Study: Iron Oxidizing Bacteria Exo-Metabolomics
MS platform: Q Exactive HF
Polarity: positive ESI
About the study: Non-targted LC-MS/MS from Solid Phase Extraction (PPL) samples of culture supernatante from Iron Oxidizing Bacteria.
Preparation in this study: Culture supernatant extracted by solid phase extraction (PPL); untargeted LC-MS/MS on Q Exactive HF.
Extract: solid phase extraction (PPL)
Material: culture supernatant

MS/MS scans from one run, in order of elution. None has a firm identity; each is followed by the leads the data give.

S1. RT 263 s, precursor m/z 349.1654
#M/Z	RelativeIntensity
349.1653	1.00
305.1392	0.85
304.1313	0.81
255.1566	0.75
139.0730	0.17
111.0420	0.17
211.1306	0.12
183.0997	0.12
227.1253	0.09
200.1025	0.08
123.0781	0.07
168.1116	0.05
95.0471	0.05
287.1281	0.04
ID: Formula: undetermined. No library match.

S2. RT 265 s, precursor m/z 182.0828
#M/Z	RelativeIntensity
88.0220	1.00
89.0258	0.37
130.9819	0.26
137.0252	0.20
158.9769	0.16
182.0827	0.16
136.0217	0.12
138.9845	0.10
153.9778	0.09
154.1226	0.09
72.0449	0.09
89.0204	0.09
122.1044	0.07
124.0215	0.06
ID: Losses from the precursor: C2H7N to 137.0252. Small ions: 72.0449 C3H6NO+. Formula: undetermined. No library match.

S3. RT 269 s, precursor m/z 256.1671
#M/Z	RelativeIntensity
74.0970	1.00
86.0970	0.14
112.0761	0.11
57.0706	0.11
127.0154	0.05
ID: Tentative composition C17H22NO+.
Assigned peaks: 112.0761: C6H10NO+ | 86.0970: C5H12N+ | 74.0970: C4H12N+ | 57.0706: C4H9+

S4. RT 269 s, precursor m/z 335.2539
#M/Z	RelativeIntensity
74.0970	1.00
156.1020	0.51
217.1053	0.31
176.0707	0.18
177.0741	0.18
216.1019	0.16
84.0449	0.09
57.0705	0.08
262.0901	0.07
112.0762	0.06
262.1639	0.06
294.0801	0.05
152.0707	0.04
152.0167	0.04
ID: Small ions: 112.0762 C6H10NO+, 84.0449 C4H6NO+, 74.0970 C4H12N+. Formula: undetermined. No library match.

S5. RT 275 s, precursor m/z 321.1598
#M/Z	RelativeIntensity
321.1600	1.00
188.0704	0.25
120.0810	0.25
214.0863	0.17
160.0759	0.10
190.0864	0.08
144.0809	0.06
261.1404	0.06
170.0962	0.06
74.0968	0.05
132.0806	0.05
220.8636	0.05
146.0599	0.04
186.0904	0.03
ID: C20H21N2O2+; most likely C20H20N2O2 as [M+H]+. No structure assigned.
Assigned peaks: 321.1600: C20H21N2O2+ (precursor) | 214.0863: C13H12NO2+ | 190.0864: C11H12NO2+ | 188.0704: C11H10NO2+ | 170.0962: C12H12N+ | 160.0759: C10H10NO+ | 146.0599: C9H8NO+ | 144.0809: C10H10N+ | 132.0806: C9H10N+ | 120.0810: C8H10N+ | 74.0968: C4H12N+

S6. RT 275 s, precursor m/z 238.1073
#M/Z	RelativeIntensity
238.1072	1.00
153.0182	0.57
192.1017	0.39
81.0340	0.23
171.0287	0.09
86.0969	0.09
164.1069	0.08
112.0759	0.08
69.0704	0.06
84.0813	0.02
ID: C12H16NO4+; most likely C12H15NO4 as [M+H]+. No structure assigned.
Chance of each structure for C12H15NO4 [M+H]+: 2-[5-(piperidine-1-carbonyl)furan-2-yl]acetic acid, O=C(O)Cc1ccc(C(=O)N2CCCCC2)o1 (24%) | not listed (76%)
Assigned peaks: 238.1072: C12H16NO4+ (precursor) | 192.1017: C11H14NO2+ (CH2O2 lost) | 164.1069: C10H14NO+ (C2H2O3 lost) | 153.0182: C7H5O4+ (C5H11N lost) | 112.0759: C6H10NO+ | 86.0969: C5H12N+ | 84.0813: C5H10N+ | 81.0340: C5H5O+ | 69.0704: C5H9+

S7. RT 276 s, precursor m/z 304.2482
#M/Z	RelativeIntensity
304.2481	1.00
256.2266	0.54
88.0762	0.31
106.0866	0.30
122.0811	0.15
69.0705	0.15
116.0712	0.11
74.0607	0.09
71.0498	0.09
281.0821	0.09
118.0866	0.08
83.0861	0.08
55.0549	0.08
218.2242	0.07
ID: Composition C16H34NO4+; not identified further.
Assigned peaks: 304.2481: C16H34NO4+ (precursor) | 122.0811: C4H12NO3+ | 118.0866: C5H12NO2+ | 116.0712: C5H10NO2+ | 106.0866: C4H12NO2+ | 88.0762: C4H10NO+ | 83.0861: C6H11+ | 74.0607: C3H8NO+ | 71.0498: C4H7O+ | 69.0705: C5H9+ | 55.0549: C4H7+

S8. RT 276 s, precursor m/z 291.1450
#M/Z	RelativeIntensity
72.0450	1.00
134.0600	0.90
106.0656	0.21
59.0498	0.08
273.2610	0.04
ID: Formula candidates: C14H19N4O3+ (72% of fragment height). If right, neutral C14H18N4O3, [M+H]+. Under C14H19N4O3+: assigned ions: 134.0600 C8H8NO+, 106.0656 C7H8N+, 72.0450 C3H6NO+, 59.0498 C3H7O+. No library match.

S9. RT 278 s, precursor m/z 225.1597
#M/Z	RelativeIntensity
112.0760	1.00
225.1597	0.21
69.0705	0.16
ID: C12H21N2O2+; most likely C12H20N2O2 as [M+H]+. No structure assigned.
Chance of each structure for C12H20N2O2 [M+H]+: 1,2-di(piperidin-1-yl)ethane-1,2-dione, O=C(C(=O)N1CCCCC1)N1CCCCC1 (48%) | not listed (52%)
Assigned peaks: 225.1597: C12H21N2O2+ (precursor) | 112.0760: C6H10NO+ | 69.0705: C5H9+

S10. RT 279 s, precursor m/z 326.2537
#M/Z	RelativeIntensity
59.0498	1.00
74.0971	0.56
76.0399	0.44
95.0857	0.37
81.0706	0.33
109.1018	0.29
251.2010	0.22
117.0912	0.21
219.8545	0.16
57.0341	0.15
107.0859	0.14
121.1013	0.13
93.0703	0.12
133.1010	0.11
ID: Small ions: 121.1013 C9H13+, 117.0912 C6H13O2+, 109.1018 C8H13+, 107.0859 C8H11+, 95.0857 C7H11+, 93.0703 C7H9+, 81.0706 C6H9+, 76.0399 C2H6NO2+, 57.0341 C3H5O+. Formula: undetermined. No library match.

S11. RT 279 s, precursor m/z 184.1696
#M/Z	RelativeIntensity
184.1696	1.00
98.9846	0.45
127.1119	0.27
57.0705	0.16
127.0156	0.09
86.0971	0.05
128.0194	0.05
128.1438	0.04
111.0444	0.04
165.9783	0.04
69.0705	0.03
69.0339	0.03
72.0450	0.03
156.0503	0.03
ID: C11H22NO+; most likely C11H21NO as [M+H]+. No structure assigned.

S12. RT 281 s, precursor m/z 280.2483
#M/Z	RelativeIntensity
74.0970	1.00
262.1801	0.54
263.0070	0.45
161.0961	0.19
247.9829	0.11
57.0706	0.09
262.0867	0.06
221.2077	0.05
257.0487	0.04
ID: Small ions: 74.0970 C4H12N+. Formula: undetermined. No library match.

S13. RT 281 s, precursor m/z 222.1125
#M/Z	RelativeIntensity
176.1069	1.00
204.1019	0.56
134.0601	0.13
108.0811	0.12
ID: [M+H]+ of C12H15NO3; best candidate, uncertain: 5-(4-methylanilino)-5-oxopentanoic acid, Cc1ccc(NC(=O)CCCC(=O)O)cc1.
Chance of each structure for C12H15NO3 [M+H]+: 5-(4-methylanilino)-5-oxopentanoic acid, Cc1ccc(NC(=O)CCCC(=O)O)cc1 (68%) | 5-(3-methylanilino)-5-oxopentanoic acid, Cc1cccc(NC(=O)CCCC(=O)O)c1 (3%) | not listed (29%)
Assigned peaks: 204.1019: C12H14NO2+ (H2O lost) | 176.1069: C11H14NO+ (CH2O2 lost) | 134.0601: C8H8NO+ (C4H8O2 lost) | 108.0811: C7H10N+

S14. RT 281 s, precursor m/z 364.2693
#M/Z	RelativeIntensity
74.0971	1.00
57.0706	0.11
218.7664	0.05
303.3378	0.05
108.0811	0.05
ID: Tentative composition C18H38NO6+.
Assigned peaks: 57.0706: C4H9+

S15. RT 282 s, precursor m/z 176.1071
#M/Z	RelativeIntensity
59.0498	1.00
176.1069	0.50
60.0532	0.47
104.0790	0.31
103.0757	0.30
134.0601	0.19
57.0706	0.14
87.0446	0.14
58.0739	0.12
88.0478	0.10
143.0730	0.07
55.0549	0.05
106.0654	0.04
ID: Tentative composition C11H14NO+. May be an in-source fragment.

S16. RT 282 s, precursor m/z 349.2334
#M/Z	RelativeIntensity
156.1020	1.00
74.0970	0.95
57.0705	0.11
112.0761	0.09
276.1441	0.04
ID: Formula candidates: C16H33N2O6+ (67% of fragment height). If right, neutral C16H32N2O6, [M+H]+. Under C16H33N2O6+: fragments: 276.1441 C12H22NO6+, 156.1020 C8H14NO2+, 112.0761 C6H10NO+, 74.0970 C4H12N+, 57.0705 C4H9+. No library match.

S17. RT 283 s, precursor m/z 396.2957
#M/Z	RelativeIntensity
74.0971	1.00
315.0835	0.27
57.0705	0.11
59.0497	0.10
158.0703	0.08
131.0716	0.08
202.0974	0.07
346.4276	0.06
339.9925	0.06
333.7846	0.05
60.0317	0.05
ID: Formula candidates: C19H42NO7+ (42% of fragment height). Under C19H42NO7+: fragment formulas: 131.0716 C6H11O3+, 59.0497 C3H7O+, 57.0705 C4H9+. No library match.

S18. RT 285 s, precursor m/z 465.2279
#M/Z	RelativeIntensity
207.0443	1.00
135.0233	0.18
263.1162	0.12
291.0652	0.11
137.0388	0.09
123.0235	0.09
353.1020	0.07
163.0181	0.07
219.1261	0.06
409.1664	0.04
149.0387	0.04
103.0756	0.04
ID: Formula candidates: C28H33O6+ (77% of fragment height). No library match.

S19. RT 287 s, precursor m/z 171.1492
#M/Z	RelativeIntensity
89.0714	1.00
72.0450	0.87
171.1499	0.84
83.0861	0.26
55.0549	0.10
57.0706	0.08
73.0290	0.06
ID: C9H19N2O+; most likely C9H18N2O as [M+H]+. No structure assigned.
Chance of each structure for C9H18N2O [M+H]+: 3-Cyclohexyl-1,1-dimethylurea, CN(C)C(=O)NC1CCCCC1 (14%) | not listed (86%)
Assigned peaks: 171.1499: C9H19N2O+ (precursor) | 89.0714: C3H9N2O+ (C6H10 lost) | 83.0861: C6H11+ (C3H8N2O lost) | 72.0450: C3H6NO+ (C6H13N lost) | 57.0706: C4H9+ | 55.0549: C4H7+

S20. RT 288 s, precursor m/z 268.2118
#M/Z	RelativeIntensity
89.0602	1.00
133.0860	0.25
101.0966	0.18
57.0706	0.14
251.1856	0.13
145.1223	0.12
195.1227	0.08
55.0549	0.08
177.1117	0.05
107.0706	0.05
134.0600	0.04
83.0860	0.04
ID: [M+NH4]+ of C12H26O5, probably Tetraethyleneglycol monobutyl ether, CCCCOCCOCCOCCOCCO.
Chance of each structure for C12H26O5 [M+NH4]+: Tetraethyleneglycol monobutyl ether, CCCCOCCOCCOCCOCCO (90%) | not listed (10%)
Assigned peaks: 251.1856: C12H27O5+ (NH3 lost) | 195.1227: C8H19O5+ (*OCCOCCOCCOCCO) | 145.1223: C8H17O2+ (*CCOCCOCCCC) | 133.0860: C6H13O3+ (*CCOCCOCCO) | 107.0706: C4H11O3+ (*OCCOCCO) | 101.0966: C6H13O+ (*CCOCCCC) | 89.0602: C4H9O2+ (*CCOCCO) | 83.0860: C6H11+ | 57.0706: C4H9+ (*CCCC) | 55.0549: C4H7+

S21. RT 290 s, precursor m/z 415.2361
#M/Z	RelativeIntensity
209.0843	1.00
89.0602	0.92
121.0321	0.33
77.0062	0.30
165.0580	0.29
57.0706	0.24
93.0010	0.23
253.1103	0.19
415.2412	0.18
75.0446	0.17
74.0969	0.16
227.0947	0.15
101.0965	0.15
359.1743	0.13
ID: Losses from the precursor: C4H8 to 359.1743. Small ions: 101.0965 C6H13O+, 89.0602 C4H9O2+, 75.0446 C3H7O2+, 74.0969 C4H12N+. Formula: undetermined. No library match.

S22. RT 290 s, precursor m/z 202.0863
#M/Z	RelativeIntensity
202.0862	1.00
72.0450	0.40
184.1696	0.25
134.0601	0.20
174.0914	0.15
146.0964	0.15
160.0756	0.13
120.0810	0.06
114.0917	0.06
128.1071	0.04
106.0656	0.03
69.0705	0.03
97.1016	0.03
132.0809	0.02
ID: Tentative composition C12H12NO2+.
Assigned peaks: 202.0862: C12H12NO2+ (precursor) | 174.0914: C11H12NO+ (CO lost) | 160.0756: C10H10NO+ (C2H2O lost) | 146.0964: C10H12N+ (C2O2 lost) | 134.0601: C8H8NO+ (C4H4O lost) | 132.0809: C9H10N+ (C3H2O2 lost) | 120.0810: C8H10N+ (C4H2O2 lost) | 106.0656: C7H8N+ (C5H4O2 lost) | 72.0450: C3H6NO+

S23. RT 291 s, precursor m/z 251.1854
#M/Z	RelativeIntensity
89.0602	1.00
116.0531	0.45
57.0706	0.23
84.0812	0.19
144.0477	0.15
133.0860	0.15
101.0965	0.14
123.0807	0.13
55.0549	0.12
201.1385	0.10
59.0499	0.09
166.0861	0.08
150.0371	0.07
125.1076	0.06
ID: Small ions: 133.0860 C6H13O3+, 125.1076 C7H13N2+, 101.0965 C6H13O+, 89.0602 C4H9O2+, 84.0812 C5H10N+. Formula: undetermined. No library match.

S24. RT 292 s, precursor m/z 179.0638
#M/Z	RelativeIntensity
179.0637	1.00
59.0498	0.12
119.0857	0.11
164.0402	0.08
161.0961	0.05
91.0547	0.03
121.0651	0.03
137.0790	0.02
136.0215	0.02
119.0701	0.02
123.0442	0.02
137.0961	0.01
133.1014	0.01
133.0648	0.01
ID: Tentative composition C9H11N2S+. This spectrum alone may not be enough to confirm it.

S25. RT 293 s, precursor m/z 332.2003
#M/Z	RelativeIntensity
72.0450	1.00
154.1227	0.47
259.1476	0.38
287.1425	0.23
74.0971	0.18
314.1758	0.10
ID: Losses from the precursor: C2H7N to 287.1425. Formula candidates: C15H30N3O3S+ (81% of fragment height). If right, neutral C15H29N3O3S, [M+H]+. Under C15H30N3O3S+: fragments: 287.1425 C13H23N2O3S+, 259.1476 C12H23N2O2S+, 154.1227 C9H16NO+, 74.0971 C4H12N+, 72.0450 C3H6NO+. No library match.

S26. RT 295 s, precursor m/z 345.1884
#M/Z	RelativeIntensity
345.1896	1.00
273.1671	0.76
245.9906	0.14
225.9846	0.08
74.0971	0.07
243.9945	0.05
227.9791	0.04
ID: C15H30NaO7+; most likely C15H30O7 as [M+Na]+. No structure assigned. Another ion of the same compound would help confirm this.
Assigned peaks: 345.1896: C15H30NaO7+ (precursor) | 273.1671: C12H26NaO5+ (C3H4O2 lost)

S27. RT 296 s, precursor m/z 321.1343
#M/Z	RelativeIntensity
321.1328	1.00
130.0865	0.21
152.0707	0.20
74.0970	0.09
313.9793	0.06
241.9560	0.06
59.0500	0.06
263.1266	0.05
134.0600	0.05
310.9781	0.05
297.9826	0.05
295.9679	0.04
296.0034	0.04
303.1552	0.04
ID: Small ions: 152.0707 C8H10NO2+, 134.0600 C8H8NO+, 130.0865 C6H12NO2+, 74.0970 C4H12N+. Formula: undetermined. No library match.

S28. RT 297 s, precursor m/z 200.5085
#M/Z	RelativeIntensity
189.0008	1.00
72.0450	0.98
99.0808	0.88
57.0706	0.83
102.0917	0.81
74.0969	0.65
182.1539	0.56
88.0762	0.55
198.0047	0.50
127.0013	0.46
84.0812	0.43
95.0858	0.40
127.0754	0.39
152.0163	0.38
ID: Formula: undetermined. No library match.

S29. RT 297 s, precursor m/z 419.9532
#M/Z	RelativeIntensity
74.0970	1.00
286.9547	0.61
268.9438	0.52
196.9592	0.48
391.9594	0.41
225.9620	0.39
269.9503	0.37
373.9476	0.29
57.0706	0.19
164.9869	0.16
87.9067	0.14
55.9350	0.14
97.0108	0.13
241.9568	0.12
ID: Likely inorganic or metal-containing ion.
